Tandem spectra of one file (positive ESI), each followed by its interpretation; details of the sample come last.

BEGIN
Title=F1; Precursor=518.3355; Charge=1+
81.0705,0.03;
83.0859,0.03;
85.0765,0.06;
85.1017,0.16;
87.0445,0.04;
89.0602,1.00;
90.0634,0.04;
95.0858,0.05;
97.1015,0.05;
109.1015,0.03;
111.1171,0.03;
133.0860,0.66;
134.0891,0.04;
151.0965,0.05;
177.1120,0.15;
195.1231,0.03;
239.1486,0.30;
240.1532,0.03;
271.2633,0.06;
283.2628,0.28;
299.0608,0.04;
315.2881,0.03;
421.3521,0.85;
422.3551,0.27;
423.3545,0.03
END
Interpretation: [M+NH4]+ of C23H48O9S; a weak lead is CCCCCCCCCCCCCOCCOCCOCCOCCOCCOS(=O)(=O)O or something close to it. Likely class: Organic sulfuric acids and derivatives. Estimated probability 0.69. Eluted at 5.8 min.
Fragment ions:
- 85.1017 C6H13+
- 87.0445 C4H7O2+
- 89.0602 C4H9O2+
- 95.0858 C7H11+
- 97.1015 C7H13+
- 133.0860 C6H13O3+
- 151.0965 C6H15O4+
- 177.1120 C8H17O4+
- 239.1486 C10H23O6+
- 271.2633 C17H35O2+
- 283.2628 C18H35O2+
- 421.3521 C23H49O6+ loss of H3NO3S
Chance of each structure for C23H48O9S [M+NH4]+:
- CCCCCCCCCCCCCOCCOCCOCCOCCOCCOS(=O)(=O)O 69%
- not listed 31%

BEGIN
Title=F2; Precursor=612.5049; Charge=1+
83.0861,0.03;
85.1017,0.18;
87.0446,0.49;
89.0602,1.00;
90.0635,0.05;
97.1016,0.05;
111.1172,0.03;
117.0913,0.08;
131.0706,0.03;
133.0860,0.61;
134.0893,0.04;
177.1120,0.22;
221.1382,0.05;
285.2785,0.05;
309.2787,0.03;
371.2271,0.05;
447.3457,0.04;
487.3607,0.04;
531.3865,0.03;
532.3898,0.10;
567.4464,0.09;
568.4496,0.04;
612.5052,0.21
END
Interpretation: [M+NH4]+ of C32H66O9; a weak lead is CCCCCCCCCCCCCCCCOCCOCCOCCOCCOCCOCCOCCOCCO or something close to it. Likely class: Organooxygen compounds. Estimated probability 0.52. Eluted at 5.8 min.
Fragment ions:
- 85.1017 C6H13+
- 87.0446 C4H7O2+
- 97.1016 C7H13+
- 117.0913 C6H13O2+
- 285.2785 C18H37O2+
- 371.2271 C16H35O9+
- 567.4464 C30H63O9+ loss of C2H7N
- 612.5052 precursor
Chance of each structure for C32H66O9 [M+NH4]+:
- CCCCCCCCCCCCCCCCOCCOCCOCCOCCOCCOCCOCCOCCO 52%
- not listed 48%

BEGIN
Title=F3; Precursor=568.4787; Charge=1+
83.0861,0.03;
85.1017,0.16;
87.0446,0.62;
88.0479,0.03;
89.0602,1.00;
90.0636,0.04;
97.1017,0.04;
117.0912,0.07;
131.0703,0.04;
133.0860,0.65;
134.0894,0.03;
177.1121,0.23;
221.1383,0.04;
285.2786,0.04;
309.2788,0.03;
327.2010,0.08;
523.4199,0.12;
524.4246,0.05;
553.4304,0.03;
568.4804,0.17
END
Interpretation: [M+NH4]+ of C30H62O8; a weak lead is CCCCCCCCCCCCCCCCOCCOCCOCCOCCOCCOCCOCCO or something close to it. Likely class: Organooxygen compounds. Estimated probability 0.66. Eluted at 5.8 min.
Fragment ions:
- 85.1017 C6H13+
- 87.0446 C4H7O2+
- 97.1017 C7H13+
- 117.0912 C6H13O2+
- 131.0703 C6H11O3+
- 285.2786 C18H37O2+
- 327.2010 C14H31O8+
- 523.4199 C28H59O8+ loss of C2H7N
- 568.4804 precursor
Chance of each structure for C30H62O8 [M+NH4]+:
- CCCCCCCCCCCCCCCCOCCOCCOCCOCCOCCOCCOCCO 66%
- not listed 34%

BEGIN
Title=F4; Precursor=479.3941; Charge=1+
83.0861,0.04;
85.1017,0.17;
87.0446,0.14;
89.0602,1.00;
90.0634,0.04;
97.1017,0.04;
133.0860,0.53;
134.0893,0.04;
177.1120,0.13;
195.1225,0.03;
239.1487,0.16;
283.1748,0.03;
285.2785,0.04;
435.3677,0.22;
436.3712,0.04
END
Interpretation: [M+H]+ of C26H54O7; a weak lead is 3,6,9,12,15,18-Hexaoxadotriacontan-1-ol, CCCCCCCCCCCCCCOCCOCCOCCOCCOCCOCCO or something close to it. Likely class: Organooxygen compounds. Estimated probability 0.57. Eluted at 5.8 min.
Fragment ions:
- 85.1017 C6H13+
- 87.0446 C4H7O2+
- 97.1017 C7H13+
- 239.1487 C10H23O6+
- 435.3677 C24H51O6+ loss of C2H4O
Chance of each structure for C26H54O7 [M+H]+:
- 3,6,9,12,15,18-Hexaoxadotriacontan-1-ol, CCCCCCCCCCCCCCOCCOCCOCCOCCOCCOCCO 57%
- not listed 43%

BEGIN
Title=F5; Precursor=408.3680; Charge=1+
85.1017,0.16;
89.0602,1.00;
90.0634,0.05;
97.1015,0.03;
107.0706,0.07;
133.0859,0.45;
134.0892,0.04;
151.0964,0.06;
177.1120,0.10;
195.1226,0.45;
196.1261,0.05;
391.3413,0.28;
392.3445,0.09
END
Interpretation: [M+NH4]+ of C22H46O5; a weak lead is 2-[2-[2-(2-tetradecoxyethoxy)ethoxy]ethoxy]ethanol, CCCCCCCCCCCCCCOCCOCCOCCOCCO or something close to it. Likely class: Organooxygen compounds. Estimated probability 0.69. Eluted at 5.8 min.
Fragment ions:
- 85.1017 C6H13+
- 107.0706 C4H11O3+
- 151.0964 C6H15O4+
- 195.1226 C8H19O5+
- 391.3413 C22H47O5+ loss of NH3
Chance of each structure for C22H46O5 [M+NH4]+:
- 2-[2-[2-(2-tetradecoxyethoxy)ethoxy]ethoxy]ethanol, CCCCCCCCCCCCCCOCCOCCOCCOCCO 69%
- not listed 31%

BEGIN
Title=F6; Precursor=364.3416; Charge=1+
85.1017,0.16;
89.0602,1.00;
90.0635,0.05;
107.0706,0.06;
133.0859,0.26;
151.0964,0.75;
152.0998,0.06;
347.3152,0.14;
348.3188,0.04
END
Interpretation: [M+NH4]+ of C20H42O4; a weak lead is 2-[2-(2-tetradecoxyethoxy)ethoxy]ethanol, CCCCCCCCCCCCCCOCCOCCOCCO or something close to it. Likely class: Organooxygen compounds. Estimated probability 0.61. Eluted at 5.8 min.
Fragment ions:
- 85.1017 C6H13+
- 107.0706 C4H11O3+
- 151.0964 C6H15O4+
- 347.3152 C20H43O4+ loss of NH3
Chance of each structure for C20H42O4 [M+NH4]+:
- 2-[2-(2-tetradecoxyethoxy)ethoxy]ethanol, CCCCCCCCCCCCCCOCCOCCOCCO 61%
- not listed 39%

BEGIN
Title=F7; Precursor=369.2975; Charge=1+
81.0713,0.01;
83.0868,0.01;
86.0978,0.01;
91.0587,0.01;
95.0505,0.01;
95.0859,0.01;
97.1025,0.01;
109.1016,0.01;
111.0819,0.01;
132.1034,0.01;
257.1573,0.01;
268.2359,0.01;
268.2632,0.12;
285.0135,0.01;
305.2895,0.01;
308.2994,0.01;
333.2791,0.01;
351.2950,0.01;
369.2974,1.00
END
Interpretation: Composition C20H42NaO4+; not identified further. Another ion of the same compound would help confirm this. Eluted at 5.8 min.

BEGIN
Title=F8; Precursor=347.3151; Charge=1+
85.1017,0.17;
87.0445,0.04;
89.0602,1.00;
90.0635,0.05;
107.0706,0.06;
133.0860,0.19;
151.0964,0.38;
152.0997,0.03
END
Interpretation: [M+H]+ of C20H42O4; probably 2-[2-(2-tetradecoxyethoxy)ethoxy]ethanol, CCCCCCCCCCCCCCOCCOCCOCCO or a near isomer. Likely class: Organooxygen compounds. Estimated probability 0.72. Eluted at 5.8 min.
Fragment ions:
- 85.1017 C6H13+
- 87.0445 C4H7O2+
- 107.0706 C4H11O3+
- 151.0964 C6H15O4+ loss of C14H28
Chance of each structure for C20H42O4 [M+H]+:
- 2-[2-(2-tetradecoxyethoxy)ethoxy]ethanol, CCCCCCCCCCCCCCOCCOCCOCCO 72%
- not listed 28%

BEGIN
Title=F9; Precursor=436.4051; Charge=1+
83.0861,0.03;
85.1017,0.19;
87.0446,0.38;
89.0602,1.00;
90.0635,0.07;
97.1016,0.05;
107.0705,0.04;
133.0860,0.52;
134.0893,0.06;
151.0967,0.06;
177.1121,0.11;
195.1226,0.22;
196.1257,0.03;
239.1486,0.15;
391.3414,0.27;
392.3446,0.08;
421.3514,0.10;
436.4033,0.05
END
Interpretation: By mass alone: 151.0967 C6H15O4+, 133.0860 C6H13O3+, 89.0602 C4H9O2+, 87.0446 C4H7O2+, 85.1017 C6H13+. Eluted at 5.8 min.

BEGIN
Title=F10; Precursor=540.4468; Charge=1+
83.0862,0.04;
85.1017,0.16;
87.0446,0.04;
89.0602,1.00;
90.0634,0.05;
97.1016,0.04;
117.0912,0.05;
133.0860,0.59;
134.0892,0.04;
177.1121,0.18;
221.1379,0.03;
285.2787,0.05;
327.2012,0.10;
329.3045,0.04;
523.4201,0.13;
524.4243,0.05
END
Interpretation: [M+NH4]+ of C28H58O8; a weak lead is CCCCCCCCCCCCCCOCCOCCOCCOCCOCCOCCOCCO or something close to it. Likely class: Organooxygen compounds. Estimated probability 0.53. Eluted at 5.8 min.
Fragment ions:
- 83.0862 C6H11+
- 85.1017 C6H13+
- 97.1016 C7H13+
- 117.0912 C6H13O2+
- 285.2787 C18H37O2+
- 327.2012 C14H31O8+
- 523.4201 C28H59O8+ loss of NH3
Chance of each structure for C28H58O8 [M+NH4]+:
- CCCCCCCCCCCCCCOCCOCCOCCOCCOCCOCCOCCO 53%
- not listed 47%

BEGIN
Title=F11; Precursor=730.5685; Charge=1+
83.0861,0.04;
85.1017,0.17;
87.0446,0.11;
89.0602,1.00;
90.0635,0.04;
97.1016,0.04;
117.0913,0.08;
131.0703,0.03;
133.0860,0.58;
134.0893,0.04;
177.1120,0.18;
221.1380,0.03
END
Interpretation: [M+NH4]+ of C37H76O12; a weak lead is CCCCCCCCCCCCCCCOCCOCCOCCOCCOCCOCCOCCOCCOCCOCCOCCO or something close to it. Likely class: Organooxygen compounds. Estimated probability 0.52. Eluted at 5.8 min.
Fragment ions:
- 85.1017 C6H13+
- 87.0446 C4H7O2+
- 89.0602 C4H9O2+
- 97.1016 C7H13+
- 117.0913 C6H13O2+
- 133.0860 C6H13O3+
- 177.1120 C8H17O4+
Chance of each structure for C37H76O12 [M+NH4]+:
- CCCCCCCCCCCCCCCOCCOCCOCCOCCOCCOCCOCCOCCOCCOCCOCCO 41%
- not listed 59%

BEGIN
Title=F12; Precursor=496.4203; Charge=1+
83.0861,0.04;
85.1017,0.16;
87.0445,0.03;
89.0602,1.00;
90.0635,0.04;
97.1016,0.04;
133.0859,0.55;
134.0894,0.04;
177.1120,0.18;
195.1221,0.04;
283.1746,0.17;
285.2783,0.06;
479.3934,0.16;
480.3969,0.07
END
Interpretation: Likely formula C26H54O7 ([M+NH4]+, ion C26H58NO7+). Estimated probability 0.88. Eluted at 5.8 min.
Fragment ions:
- 85.1017 C6H13+
- 97.1016 C7H13+
- 283.1746 C12H27O7+
- 479.3934 C26H55O7+ loss of NH3
Chance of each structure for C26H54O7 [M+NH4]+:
- 3,6,9,12,15,18-Hexaoxadotriacontan-1-ol, CCCCCCCCCCCCCCOCCOCCOCCOCCOCCOCCO 30%
- CCCCCCCCCCCCC(C)OCCOCCOCCOCCOCCOCCO (in silico) 7%
- not listed 63%

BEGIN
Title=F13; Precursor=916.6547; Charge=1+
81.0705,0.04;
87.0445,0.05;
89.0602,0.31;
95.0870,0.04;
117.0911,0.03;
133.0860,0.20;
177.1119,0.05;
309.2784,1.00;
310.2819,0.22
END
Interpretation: [M+NH4]+ of C46H90O16; probably CCCCCCCCC=CCCCCCCCC(=O)OCCOCCOCCOCCOCCOCCOCCOCCOCCOCCOCCOCCOCCOCCO or a near isomer. Estimated probability 0.74. Eluted at 5.8 min.
Fragment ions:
- 87.0445 C4H7O2+
- 89.0602 C4H9O2+
- 133.0860 C6H13O3+
- 177.1119 C8H17O4+
- 309.2784 C20H37O2+
Chance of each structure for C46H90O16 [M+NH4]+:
- CCCCCCCCC=CCCCCCCCC(=O)OCCOCCOCCOCCOCCOCCOCCOCCOCCOCCOCCOCCOCCOCCO 74%
- not listed 26%

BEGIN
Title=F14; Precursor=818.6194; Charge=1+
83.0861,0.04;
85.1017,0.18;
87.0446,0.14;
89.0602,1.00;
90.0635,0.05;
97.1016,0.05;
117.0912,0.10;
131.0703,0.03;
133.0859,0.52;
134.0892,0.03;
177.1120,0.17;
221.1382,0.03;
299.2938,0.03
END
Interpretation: [M+NH4]+ of C41H84O14; a weak lead is CCCCCCCCCCCCCCCOCCOCCOCCOCCOCCOCCOCCOCCOCCOCCOCCOCCOCCO or something close to it. Estimated probability 0.50. Eluted at 5.8 min.
Fragment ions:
- 85.1017 C6H13+
- 87.0446 C4H7O2+
- 89.0602 C4H9O2+
- 97.1016 C7H13+
- 117.0912 C6H13O2+
- 133.0859 C6H13O3+
- 177.1120 C8H17O4+
Chance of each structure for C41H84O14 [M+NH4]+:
- CCCCCCCCCCCCCCCOCCOCCOCCOCCOCCOCCOCCOCCOCCOCCOCCOCCOCCO 50%
- not listed 50%

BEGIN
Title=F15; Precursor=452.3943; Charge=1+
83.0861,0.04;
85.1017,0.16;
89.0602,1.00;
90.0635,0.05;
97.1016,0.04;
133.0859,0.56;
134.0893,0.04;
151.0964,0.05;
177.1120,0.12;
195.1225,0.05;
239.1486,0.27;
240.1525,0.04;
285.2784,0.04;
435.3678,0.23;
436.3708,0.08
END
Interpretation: [M+NH4]+ of C24H50O6; a weak lead is CCCCCCCCCCCCCCOCCOCCOCCOCCOCCO or something close to it. Likely class: Organooxygen compounds. Estimated probability 0.55. Eluted at 5.8 min.
Fragment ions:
- 85.1017 C6H13+
- 97.1016 C7H13+
- 151.0964 C6H15O4+
- 195.1225 C8H19O5+
- 239.1486 C10H23O6+
- 435.3678 C24H51O6+ loss of NH3
Chance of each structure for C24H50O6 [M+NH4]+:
- CCCCCCCCCCCCCCOCCOCCOCCOCCOCCO 55%
- not listed 45%

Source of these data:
Listed for the study as a whole: Homo sapiens, environmental samples
Instrument: Orbitrap (Q-Exactive)
Study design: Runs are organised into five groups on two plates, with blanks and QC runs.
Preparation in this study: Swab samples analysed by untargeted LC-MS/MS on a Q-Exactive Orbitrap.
Material: swab
MassIVE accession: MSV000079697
